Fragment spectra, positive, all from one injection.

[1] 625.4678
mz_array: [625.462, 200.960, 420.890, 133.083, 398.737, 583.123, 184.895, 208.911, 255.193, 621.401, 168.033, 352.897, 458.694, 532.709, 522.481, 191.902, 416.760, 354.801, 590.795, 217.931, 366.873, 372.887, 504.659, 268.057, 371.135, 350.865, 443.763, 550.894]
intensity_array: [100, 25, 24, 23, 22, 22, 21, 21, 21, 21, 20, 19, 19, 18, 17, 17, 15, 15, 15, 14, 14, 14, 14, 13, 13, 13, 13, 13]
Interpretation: Composition C34H66NaO8+; not identified further. Another ion of the same compound would help confirm this. Some main peaks are unassigned, so the spectrum may be mixed. Observed at 9.6 min.

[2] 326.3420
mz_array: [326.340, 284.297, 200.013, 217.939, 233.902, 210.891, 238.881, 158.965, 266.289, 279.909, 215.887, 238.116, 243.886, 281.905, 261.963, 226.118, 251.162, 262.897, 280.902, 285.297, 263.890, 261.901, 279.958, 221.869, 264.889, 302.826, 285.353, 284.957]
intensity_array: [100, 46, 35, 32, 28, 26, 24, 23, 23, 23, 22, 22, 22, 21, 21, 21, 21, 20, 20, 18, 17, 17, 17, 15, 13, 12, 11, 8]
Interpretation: Ion formula probably C21H44NO+. Some main peaks are unassigned, so the spectrum may be mixed. Observed at 8.8 min.

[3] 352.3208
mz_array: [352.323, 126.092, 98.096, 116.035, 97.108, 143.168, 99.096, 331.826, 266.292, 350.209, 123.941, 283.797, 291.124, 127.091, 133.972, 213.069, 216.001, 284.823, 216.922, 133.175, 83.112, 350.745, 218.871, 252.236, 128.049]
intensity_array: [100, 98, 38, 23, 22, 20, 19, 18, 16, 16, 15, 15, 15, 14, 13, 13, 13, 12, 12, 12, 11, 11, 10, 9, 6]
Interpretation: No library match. No formula scored well. Observed at 9.1 min.

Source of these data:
Source given for the study: Homo sapiens
Instrument: maXis
Method: UPLC-Q-TOF maXis positive mode
Material: personal beauty product
Data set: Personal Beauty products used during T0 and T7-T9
